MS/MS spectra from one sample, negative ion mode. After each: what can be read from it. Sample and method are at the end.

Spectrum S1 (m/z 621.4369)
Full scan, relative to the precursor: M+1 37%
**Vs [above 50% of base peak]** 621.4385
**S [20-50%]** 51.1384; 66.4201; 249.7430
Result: Best ion formula, uncertain: C36H61O8-. This scan alone may not settle the call. Some main peaks are unassigned, so the spectrum may be mixed. RT 17.3 min. CE 30.

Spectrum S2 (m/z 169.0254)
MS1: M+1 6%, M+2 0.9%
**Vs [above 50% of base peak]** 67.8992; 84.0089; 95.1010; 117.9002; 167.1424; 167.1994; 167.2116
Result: Best ion formula, uncertain: C6H5N2O4-. Some main peaks are unassigned, so the spectrum may be mixed. RT 17.3 min. CE 30.

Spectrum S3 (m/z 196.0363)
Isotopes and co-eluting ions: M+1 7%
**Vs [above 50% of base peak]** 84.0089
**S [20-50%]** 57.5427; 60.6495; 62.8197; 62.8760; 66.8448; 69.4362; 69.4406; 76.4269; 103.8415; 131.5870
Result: Best ion formula, uncertain: C7H6N3O4-. This scan alone may not settle the call. Some main peaks are unassigned, so the spectrum may be mixed. RT 17.3 min. CE 30.

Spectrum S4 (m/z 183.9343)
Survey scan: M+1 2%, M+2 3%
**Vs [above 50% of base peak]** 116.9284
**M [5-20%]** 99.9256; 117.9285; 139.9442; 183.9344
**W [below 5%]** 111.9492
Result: Likely inorganic or metal-containing ion. RT 17.3 min. CE 30.

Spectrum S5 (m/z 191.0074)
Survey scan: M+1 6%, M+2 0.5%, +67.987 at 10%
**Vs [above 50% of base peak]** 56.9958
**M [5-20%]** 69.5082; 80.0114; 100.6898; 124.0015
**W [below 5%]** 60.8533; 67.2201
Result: Best ion formula, uncertain: C6H4N2NaO4-. This ion alone may not settle the call. RT 17.4 min. CE 30.

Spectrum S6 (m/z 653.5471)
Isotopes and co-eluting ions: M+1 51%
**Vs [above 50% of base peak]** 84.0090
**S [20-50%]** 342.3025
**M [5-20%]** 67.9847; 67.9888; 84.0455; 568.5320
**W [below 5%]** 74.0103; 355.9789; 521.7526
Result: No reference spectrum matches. Formula candidates: C38H73N2O6-, score 0.42. RT 17.4 min. CE 30.

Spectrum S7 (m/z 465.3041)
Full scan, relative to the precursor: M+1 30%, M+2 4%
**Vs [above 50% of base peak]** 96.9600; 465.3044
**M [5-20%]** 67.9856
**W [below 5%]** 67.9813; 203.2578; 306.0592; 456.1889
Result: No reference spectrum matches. Formula candidates: C27H45O4S-, score 0.23. RT 17.4 min. CE 30.

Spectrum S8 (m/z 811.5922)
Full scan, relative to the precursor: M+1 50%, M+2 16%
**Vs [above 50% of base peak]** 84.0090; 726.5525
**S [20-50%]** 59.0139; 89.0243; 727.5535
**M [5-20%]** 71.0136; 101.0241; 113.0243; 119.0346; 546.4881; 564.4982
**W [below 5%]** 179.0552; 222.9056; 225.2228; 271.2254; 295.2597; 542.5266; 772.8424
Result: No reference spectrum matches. No confident formula. RT 17.5 min. CE 30.

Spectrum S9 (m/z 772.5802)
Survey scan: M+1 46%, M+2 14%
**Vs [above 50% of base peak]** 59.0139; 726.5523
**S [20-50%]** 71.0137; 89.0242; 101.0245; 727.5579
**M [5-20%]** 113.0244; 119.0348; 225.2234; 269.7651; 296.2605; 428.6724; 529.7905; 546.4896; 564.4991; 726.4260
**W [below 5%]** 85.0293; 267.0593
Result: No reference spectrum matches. No confident formula. RT 17.5 min. CE 30.

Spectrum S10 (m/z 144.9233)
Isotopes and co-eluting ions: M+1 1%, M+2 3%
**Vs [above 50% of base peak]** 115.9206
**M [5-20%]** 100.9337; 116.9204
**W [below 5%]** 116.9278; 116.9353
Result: Likely inorganic or metal-containing ion. RT 18.0 min. CE 30.

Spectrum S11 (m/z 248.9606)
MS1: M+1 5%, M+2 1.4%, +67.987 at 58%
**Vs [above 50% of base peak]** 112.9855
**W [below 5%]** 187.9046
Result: Likely inorganic or metal-containing ion. RT 18.0 min. CE 30.

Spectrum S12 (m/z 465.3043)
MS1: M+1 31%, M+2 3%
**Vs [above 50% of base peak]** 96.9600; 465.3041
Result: [M-H]- of C27H46O4S; probably cholesterol sulfate, CC(C)CCCC(C)C1CCC2C3CC=C4CC(OS(=O)(=O)O)CCC4(C)C3CCC12C or a near isomer. Class: Steroids and steroid derivatives. This scan alone may not settle the call. RT 18.0 min. CE 30.
Structure candidates for C27H46O4S [M-H]-, most likely first: cholesterol sulfate, CC(C)CCCC(C)C1CCC2C3CC=C4CC(OS(=O)(=O)O)CCC4(C)C3CCC12C: 46%; something else: 54%
Peaks: 96.9600: HO4S-; 465.3041: C27H45O4S- (precursor)

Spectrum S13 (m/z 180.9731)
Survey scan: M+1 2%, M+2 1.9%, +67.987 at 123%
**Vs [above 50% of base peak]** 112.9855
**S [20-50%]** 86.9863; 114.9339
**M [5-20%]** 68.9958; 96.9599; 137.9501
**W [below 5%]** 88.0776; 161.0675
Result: Likely inorganic or metal-containing ion. RT 18.0 min. CE 30.

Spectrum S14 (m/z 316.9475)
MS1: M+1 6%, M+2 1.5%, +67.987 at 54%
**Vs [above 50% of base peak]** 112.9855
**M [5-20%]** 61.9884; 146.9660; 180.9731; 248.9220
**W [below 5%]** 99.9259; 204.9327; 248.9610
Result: Likely inorganic or metal-containing ion. RT 18.0 min. CE 30.

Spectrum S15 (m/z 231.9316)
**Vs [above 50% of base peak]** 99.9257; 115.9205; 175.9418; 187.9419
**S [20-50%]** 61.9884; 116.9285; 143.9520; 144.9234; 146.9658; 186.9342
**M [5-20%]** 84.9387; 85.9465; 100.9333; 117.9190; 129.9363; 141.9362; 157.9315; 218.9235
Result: Likely inorganic or metal-containing ion. RT 18.0 min. CE 30.

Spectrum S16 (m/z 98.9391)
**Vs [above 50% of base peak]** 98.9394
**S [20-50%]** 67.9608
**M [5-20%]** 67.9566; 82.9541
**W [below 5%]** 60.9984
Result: Likely inorganic or metal-containing ion. RT 18.0 min. CE 30.

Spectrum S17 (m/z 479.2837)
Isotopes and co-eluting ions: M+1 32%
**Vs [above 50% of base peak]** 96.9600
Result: Likely formula C27H44O5S ([M-H]-, ion C27H43O5S-). Class: Steroids and steroid derivatives. RT 18.0 min. CE 30.
Structure candidates for C27H44O5S [M-H]-, most likely first: CC(C)CCCC(C)C1CCC2C3C(=O)C=C4CC(OS(=O)(=O)O)CCC4(C)C3CCC12C: 14%; CC(CCCC(C)C1CCC2C3=CCC4CC(=O)CCC4(C)C3CCC21C)COS(=O)(=O)O: 6%; C=C1CCC(O)CC1=CC=C1CCCC2(C)C1CCC2C(C)CCCC(C)(C)OS(=O)(=O)O: 6%; something else: 74%
Peaks: 96.9600: HO4S-

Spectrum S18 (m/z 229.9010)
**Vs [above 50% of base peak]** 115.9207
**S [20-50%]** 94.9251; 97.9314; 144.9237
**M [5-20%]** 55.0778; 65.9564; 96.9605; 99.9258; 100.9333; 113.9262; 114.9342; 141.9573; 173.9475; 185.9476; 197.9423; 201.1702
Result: Likely inorganic or metal-containing ion. RT 18.1 min. CE 30.

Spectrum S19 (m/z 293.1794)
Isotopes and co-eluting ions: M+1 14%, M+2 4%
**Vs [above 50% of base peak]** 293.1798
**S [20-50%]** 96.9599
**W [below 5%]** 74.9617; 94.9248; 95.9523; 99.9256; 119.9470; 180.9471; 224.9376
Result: [M-H]- of C14H30O4S; a weak lead is Myristyl sulfate, CCCCCCCCCCCCCCOS(=O)(=O)O or something close to it. Class: Organic sulfuric acids and derivatives. This scan alone may not settle the call. RT 18.1 min. CE 30.
Structure candidates for C14H30O4S [M-H]-, most likely first: sodium-tetradecyl-sulfate, CCCCC(CC)CCC(CC(C)C)OS(=O)(=O)O: 30%; Myristyl sulfate, CCCCCCCCCCCCCCOS(=O)(=O)O: 14%; 7-methyltridecyl hydrogen sulfate, CCCCCCC(C)CCCCCCOS(=O)(=O)O: 7%; tetradecan-3-yl hydrogen sulfate, CCCCCCCCCCCC(CC)OS(=O)(=O)O: 3%; something else: 46%
Peaks: 96.9599: HO4S- (C14H28 lost); 293.1798: C14H29O4S- (precursor)

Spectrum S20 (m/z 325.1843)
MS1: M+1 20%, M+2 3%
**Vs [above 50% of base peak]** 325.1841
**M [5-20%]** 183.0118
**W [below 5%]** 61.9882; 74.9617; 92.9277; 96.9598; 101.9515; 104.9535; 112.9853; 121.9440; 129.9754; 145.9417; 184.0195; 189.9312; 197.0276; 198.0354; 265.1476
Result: The ion is C18H29O3S-. RT 18.1 min. CE 30.

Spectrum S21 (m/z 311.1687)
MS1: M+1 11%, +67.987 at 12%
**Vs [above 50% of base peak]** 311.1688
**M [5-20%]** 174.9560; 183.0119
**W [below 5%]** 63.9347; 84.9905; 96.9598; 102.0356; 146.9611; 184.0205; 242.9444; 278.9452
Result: The ion is C17H27O3S-. This scan alone may not settle the call. RT 18.1 min. CE 30.

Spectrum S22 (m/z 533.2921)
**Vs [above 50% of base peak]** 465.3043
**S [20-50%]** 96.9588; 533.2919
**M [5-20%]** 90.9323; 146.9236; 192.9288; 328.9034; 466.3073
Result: Best ion formula, uncertain: C28H46NaO6S-. This ion alone may not settle the call. The spectrum may be mixed. RT 18.1 min. CE 30.
Peaks: 465.3043: C27H45O4S- (CHNaO2 lost); 533.2919: C28H46NaO6S- (precursor)

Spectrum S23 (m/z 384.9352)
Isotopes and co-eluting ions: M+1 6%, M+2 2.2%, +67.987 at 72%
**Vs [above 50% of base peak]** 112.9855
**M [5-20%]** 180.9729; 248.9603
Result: Likely salt cluster ion: C6O6F9Na2-. RT 18.1 min. CE 30.

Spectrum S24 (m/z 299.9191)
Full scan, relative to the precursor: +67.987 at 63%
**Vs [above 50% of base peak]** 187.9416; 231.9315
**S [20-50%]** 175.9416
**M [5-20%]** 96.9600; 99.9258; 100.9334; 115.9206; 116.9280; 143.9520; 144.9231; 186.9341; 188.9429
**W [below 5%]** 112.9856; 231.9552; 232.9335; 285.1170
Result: Likely inorganic or metal-containing ion. RT 18.1 min. CE 30.

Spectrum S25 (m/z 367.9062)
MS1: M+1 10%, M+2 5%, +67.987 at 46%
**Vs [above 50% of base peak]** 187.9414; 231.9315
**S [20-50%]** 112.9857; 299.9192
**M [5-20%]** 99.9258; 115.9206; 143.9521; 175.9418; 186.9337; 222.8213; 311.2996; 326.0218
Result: Likely inorganic or metal-containing ion. RT 18.1 min. CE 30.

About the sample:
MS platform: Thermo Scientific Q Exactive Plus
